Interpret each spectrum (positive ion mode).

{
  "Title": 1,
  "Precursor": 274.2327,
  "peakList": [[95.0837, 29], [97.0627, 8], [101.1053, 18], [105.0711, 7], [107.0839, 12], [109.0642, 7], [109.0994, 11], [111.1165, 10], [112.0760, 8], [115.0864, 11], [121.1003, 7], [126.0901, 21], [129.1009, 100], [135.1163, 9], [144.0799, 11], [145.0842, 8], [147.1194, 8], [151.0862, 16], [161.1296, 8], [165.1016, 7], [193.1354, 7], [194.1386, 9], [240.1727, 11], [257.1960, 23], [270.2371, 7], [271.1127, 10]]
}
Fragments with one fitting formula: 111.1165 C8H15+. RT = 407 s

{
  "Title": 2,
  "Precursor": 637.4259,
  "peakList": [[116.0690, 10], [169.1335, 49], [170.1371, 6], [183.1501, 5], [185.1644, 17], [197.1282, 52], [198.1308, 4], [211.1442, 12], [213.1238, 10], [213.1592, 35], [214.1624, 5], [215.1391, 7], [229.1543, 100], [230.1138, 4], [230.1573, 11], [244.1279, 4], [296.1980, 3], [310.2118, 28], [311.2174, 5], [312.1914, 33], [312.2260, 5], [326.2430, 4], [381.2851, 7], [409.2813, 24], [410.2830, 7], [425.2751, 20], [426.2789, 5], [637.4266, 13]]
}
C32H57N6O7+; most likely C32H56N6O7 as [M+H]+. No structure assigned. RT = 348 s.
Peaks: 116.0690 C5H10NO2+; 169.1335 C9H17N2O+; 185.1644 C10H21N2O+; 197.1282 C10H17N2O2+; 213.1592 C11H21N2O2+; 244.1279 C10H18N3O4+; 409.2813 C21H37N4O4+; 425.2751 C21H37N4O5+; 637.4266 C32H57N6O7+ precursor

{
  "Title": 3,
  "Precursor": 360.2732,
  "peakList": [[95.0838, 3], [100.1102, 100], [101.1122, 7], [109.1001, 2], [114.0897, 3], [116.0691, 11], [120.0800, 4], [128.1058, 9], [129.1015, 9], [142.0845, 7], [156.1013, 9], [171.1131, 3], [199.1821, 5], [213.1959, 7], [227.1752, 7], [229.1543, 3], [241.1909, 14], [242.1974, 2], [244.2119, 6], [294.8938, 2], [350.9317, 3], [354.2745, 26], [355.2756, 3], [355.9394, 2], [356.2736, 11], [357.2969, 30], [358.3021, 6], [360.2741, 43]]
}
Fragments with one fitting formula: 116.0691 C5H10NO2+, 100.1102 C6H14N+. Tentative formulas, best first: C19H38NO5+ 0.32. RT = 351 s

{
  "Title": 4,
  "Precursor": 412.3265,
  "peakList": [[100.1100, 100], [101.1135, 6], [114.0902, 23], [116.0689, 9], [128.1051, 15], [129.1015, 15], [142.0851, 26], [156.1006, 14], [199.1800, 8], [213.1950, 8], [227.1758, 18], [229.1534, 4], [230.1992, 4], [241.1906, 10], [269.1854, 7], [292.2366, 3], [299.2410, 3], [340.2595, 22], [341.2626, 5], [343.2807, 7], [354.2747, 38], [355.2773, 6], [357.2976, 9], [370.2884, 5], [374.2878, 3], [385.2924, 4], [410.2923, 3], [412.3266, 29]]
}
Fragments with one fitting formula: 116.0689 C5H10NO2+, 100.1100 C6H14N+. RT = 380 s

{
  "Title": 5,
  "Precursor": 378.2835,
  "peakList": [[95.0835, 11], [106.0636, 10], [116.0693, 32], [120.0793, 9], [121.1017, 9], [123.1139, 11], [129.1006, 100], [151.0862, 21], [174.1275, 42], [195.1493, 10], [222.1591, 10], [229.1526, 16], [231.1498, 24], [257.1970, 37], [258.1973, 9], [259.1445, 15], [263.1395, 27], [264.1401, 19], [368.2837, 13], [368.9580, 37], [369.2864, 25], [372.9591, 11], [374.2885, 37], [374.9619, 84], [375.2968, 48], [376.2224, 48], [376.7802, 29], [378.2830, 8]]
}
Fragments with one fitting formula: 121.1017 C9H13+, 116.0693 C5H10NO2+. RT = 366 s

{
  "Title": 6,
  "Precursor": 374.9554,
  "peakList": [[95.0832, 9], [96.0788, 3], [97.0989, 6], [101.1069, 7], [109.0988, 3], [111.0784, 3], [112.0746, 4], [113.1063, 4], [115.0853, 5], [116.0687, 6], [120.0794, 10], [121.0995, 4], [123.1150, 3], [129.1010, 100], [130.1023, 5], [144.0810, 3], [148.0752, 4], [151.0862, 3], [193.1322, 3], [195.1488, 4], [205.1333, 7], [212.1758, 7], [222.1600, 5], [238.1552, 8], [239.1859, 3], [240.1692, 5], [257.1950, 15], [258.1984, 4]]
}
Fragments with one fitting formula: 116.0687 C5H10NO2+, 101.1069 C5H13N2+, 97.0989 C7H13+. RT = 404 s

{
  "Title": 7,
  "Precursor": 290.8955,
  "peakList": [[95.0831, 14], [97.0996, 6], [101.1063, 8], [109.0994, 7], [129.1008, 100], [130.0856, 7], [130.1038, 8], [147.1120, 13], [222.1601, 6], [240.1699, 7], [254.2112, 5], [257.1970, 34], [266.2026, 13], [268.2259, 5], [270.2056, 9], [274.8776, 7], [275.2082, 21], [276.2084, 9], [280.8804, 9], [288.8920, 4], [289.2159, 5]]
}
Not annotated. RT = 401 s

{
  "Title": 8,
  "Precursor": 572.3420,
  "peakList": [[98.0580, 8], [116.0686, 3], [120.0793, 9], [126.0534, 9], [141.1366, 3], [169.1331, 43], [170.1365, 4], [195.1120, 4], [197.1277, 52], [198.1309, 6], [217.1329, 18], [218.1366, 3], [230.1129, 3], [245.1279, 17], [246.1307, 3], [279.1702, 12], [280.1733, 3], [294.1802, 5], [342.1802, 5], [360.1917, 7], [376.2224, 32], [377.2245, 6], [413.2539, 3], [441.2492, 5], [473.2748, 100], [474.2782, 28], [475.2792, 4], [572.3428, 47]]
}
Tentatively CC(C)CC(NC(=O)C(Cc1ccccc1)NC(=O)C1CCCN1C(=O)C1CCCN1C(=O)C(N)C(C)C)C(=O)O or a related isomer (C30H45N5O6, [M+H]+). RT = 341 s.
Peaks: 98.0580 C5H8NO+; 120.0793 C8H10N+; 126.0534 C6H8NO2+; 169.1331 C9H17N2O+; 195.1120 C10H15N2O2+; 197.1277 C10H17N2O2+; 217.1329 C13H17N2O+; 342.1802 C19H24N3O3+; 360.1917 C19H26N3O4+; 473.2748 C25H37N4O5+ (loss of C5H9NO); 572.3428 C30H46N5O6+ precursor
Structure candidates for C30H45N5O6 [M+H]+, most likely first: 0.59 CC(C)CC(NC(=O)C(Cc1ccccc1)NC(=O)C1CCCN1C(=O)C1CCCN1C(=O)C(N)C(C)C)C(=O)O; 0.41 not listed

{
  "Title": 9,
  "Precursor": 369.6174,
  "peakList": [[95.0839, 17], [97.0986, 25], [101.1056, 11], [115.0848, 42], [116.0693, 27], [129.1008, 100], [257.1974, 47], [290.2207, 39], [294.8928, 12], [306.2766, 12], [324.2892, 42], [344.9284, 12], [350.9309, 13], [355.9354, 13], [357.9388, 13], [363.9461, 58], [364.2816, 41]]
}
Fragments with one fitting formula: 116.0693 C5H10NO2+, 115.0848 C5H11N2O+, 101.1056 C5H13N2+, 97.0986 C7H13+. RT = 363 s

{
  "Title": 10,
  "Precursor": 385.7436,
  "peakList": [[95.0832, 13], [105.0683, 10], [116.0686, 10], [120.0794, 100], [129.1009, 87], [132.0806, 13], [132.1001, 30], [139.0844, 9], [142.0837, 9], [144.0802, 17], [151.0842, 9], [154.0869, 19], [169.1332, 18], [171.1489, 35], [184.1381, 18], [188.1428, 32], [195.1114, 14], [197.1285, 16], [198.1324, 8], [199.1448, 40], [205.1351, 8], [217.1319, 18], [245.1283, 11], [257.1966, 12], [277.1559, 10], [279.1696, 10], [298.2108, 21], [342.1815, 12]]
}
Fragments with one fitting formula: 116.0686 C5H10NO2+. RT = 384 s

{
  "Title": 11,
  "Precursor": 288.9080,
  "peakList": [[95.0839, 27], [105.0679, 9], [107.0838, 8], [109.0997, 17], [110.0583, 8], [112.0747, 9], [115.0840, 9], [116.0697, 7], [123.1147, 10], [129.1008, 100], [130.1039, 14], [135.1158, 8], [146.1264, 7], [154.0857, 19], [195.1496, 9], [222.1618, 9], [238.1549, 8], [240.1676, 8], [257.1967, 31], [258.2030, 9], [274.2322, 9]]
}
No annotation. RT = 408 s

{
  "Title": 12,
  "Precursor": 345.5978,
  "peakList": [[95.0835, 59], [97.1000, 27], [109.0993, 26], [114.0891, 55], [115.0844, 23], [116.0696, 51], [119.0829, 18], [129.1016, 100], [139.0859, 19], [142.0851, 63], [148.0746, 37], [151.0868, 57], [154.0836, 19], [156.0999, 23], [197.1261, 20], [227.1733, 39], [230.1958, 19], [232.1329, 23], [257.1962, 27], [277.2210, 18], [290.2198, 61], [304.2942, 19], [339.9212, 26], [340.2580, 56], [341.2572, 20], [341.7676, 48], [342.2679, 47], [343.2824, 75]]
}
Fragments with one fitting formula: 116.0696 C5H10NO2+, 115.0844 C5H11N2O+, 97.1000 C7H13+. RT = 378 s

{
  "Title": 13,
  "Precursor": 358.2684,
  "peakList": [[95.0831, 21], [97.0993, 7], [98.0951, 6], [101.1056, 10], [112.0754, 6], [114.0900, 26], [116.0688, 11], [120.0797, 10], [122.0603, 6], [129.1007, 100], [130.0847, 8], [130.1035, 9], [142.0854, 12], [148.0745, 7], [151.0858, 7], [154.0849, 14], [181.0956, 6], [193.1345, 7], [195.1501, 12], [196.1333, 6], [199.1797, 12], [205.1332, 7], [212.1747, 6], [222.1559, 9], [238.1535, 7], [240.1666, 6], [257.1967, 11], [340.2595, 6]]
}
Ion formula probably C18H36N3O4+. A better scan would help confirm this. RT = 396 s.
Peaks: 95.0831 C7H11+; 97.0993 C7H13+; 98.0951 C6H12N+; 101.1056 C5H13N2+; 112.0754 C6H10NO+; 114.0900 C6H12NO+; 116.0688 C5H10NO2+; 120.0797 C8H10N+; 122.0603 C7H8NO+; 130.0847 C6H12NO2+; 142.0854 C7H12NO2+; 148.0745 C9H10NO+; 151.0858 C8H11N2O+; 154.0849 C8H12NO2+; 181.0956 C9H13N2O2+ (loss of C9H23NO2); 196.1333 C11H18NO2+ (loss of C7H18N2O2); 199.1797 C11H23N2O+ (loss of C7H13NO3); 212.1747 C11H22N3O+ (loss of C7H14O3); 240.1666 C12H22N3O2+ (loss of C6H14O2); 257.1967 C17H25N2+ (loss of CH11NO4); 340.2595 C18H34N3O3+ (loss of H2O)
Structure candidates for C18H35N3O4 [M+H]+, most likely first: 0.15 Leu-leu-leu, CC(C)CC(N)C(=O)NC(CC(C)C)C(=O)NC(CC(C)C)C(=O)O; 0.08 Leu-Ile-Ile, CCC(C)C(NC(=O)C(NC(=O)C(N)CC(C)C)C(C)CC)C(=O)O; 0.07 Ile-Ile-Ile, CCC(C)C(N)C(=O)NC(C(=O)NC(C(=O)O)C(C)CC)C(C)CC; 0.04 Leu-Leu-Ile, CCC(C)C(NC(=O)C(CC(C)C)NC(=O)C(N)CC(C)C)C(=O)O; 0.66 not listed

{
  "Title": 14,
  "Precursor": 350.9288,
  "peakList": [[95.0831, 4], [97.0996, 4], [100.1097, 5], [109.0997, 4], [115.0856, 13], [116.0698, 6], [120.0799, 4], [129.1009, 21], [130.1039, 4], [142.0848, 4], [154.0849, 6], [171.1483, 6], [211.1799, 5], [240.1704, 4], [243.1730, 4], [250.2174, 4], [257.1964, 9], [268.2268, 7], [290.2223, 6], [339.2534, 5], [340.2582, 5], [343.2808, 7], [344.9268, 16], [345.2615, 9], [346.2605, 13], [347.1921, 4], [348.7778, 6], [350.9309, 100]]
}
Fragments with one fitting formula: 116.0698 C5H10NO2+, 115.0856 C5H11N2O+, 100.1097 C6H14N+, 97.0996 C7H13+. RT = 363 s

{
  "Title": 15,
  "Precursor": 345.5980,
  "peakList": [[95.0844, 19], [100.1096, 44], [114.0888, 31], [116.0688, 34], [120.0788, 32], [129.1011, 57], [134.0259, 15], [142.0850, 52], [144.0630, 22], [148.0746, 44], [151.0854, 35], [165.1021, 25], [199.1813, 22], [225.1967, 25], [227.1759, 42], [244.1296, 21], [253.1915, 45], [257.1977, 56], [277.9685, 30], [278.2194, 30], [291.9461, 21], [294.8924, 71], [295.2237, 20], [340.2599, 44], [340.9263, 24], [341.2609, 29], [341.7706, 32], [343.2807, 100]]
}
Fragments with one fitting formula: 116.0688 C5H10NO2+, 100.1096 C6H14N+. RT = 355 s

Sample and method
Source: Xenorhabdus
MS platform: impact
Preparation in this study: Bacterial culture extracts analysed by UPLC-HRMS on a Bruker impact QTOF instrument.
Dataset: Xenorhabdus Photorhabdus GoetheUni
